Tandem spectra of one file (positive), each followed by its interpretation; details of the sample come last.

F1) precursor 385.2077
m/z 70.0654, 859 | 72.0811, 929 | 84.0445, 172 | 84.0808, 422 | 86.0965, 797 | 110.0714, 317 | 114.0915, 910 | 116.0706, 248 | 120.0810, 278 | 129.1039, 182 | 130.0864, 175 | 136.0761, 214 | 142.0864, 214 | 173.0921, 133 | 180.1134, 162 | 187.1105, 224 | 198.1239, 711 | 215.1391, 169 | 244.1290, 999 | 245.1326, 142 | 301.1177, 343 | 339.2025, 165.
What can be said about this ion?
Losses from the precursor: CH2O2 to 339.2025. Tentative composition C17H29N4O6+. Another ion of the same compound would help confirm this. Estimated probability 0.75. Observed at 55 s.

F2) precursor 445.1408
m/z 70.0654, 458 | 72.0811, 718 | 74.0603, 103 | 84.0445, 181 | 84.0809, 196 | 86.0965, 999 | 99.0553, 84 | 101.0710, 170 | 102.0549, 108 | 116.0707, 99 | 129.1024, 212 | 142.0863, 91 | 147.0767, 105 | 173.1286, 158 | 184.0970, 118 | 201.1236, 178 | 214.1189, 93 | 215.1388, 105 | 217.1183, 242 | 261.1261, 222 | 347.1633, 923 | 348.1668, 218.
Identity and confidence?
Losses from the precursor: H3PO4 to 347.1633. Fragment formulas: 347.1633 C15H27N2O5S+, 86.0965 C5H12N+, 72.0811 C4H10N+, 70.0654 C4H8N+. Likely formula C15H29N2O9PS ([M+H]+, ion C15H30N2O9PS+). Estimated probability 0.70. Observed at 90 s.

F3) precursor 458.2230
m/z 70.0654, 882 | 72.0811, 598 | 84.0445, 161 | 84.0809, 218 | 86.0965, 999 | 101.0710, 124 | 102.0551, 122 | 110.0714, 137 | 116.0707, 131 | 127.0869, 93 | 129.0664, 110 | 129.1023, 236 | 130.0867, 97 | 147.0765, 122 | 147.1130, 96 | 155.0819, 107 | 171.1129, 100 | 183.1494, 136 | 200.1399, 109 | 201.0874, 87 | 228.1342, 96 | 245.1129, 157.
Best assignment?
Likely formula C19H31N5O8 ([M+H]+, ion C19H32N5O8+). A better scan would help confirm this. Estimated probability 0.88. Observed at 90 s.

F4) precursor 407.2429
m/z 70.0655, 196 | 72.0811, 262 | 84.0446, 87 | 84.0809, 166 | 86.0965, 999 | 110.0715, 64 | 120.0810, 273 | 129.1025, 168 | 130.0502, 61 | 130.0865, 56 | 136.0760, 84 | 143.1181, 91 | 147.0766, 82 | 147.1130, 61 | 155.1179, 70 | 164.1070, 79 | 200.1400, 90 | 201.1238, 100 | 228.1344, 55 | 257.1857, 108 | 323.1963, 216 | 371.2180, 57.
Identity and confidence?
By mass alone: 120.0810 C8H10N+, 86.0965 C5H12N+, 84.0809 C5H10N+, 72.0811 C4H10N+, 70.0655 C4H8N+. Often a marker: 120.0810 (phenylalanine immonium), 86.0965 (leucine or isoleucine immonium), 84.0809 (lysine or pipecolate immonium); isomers are possible. Observed at 109 s.

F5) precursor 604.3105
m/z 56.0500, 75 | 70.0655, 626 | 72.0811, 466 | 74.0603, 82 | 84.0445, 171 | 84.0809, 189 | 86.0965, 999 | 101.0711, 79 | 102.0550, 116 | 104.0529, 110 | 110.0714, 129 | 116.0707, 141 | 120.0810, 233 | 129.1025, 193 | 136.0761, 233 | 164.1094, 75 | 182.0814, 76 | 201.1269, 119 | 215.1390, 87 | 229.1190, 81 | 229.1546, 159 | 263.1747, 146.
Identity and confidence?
Tentative composition C30H46N5O6S+. This spectrum alone may not be enough to confirm it. Estimated probability 0.53. Observed at 152 s.

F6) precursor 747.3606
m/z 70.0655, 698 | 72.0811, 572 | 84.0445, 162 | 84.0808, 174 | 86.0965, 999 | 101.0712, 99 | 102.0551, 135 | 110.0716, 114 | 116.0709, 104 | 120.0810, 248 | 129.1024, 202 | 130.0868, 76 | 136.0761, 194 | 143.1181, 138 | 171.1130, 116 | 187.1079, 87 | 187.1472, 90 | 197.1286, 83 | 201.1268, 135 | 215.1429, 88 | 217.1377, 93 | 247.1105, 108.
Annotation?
By mass alone: 120.0810 C8H10N+, 86.0965 C5H12N+, 84.0808 C5H10N+, 72.0811 C4H10N+, 70.0655 C4H8N+. Often a marker: 120.0810 (phenylalanine immonium), 86.0965 (leucine or isoleucine immonium), 84.0808 (lysine or pipecolate immonium); isomers are possible. Observed at 153 s.

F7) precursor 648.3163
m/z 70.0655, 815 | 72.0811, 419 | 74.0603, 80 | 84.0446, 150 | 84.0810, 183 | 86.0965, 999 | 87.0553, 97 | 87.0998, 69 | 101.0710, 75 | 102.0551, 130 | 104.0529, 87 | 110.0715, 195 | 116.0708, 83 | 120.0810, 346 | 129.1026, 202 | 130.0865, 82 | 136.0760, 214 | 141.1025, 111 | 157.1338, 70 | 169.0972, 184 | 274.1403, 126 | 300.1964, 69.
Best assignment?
Tentative composition C29H47N5NaO10+. Another ion of the same compound would help confirm this. Estimated probability 0.69. Observed at 153 s.

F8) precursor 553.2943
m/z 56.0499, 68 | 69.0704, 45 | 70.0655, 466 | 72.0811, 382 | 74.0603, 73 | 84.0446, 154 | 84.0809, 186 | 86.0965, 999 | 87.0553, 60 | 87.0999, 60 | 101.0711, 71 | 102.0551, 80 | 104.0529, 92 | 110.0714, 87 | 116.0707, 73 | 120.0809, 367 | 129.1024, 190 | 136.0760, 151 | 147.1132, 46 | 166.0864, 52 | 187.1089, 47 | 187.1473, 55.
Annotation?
By mass alone: 120.0809 C8H10N+, 86.0965 C5H12N+, 84.0809 C5H10N+, 72.0811 C4H10N+, 70.0655 C4H8N+. Often a marker: 120.0809 (phenylalanine immonium), 86.0965 (leucine or isoleucine immonium), 84.0809 (lysine or pipecolate immonium); isomers are possible. Observed at 163 s.

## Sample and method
Organism or sample type: Mus musculus
Acquired on: Q-Exactive
Preparation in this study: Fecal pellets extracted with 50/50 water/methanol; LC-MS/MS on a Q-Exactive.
Time: collection 1
Genotype: LDLR knockout
Treatment: intermittent hypoxia (IHH)
Dose: 8 weeks
Material: feces
Setting: In chamber
Medium: high-fat diet
Cage: 1
Extract: 50/50 water/methanol
Latitude and longitude as deposited: 32.84 N, 117.26 W
Data set: Mouse Fecal Metabolites
Repository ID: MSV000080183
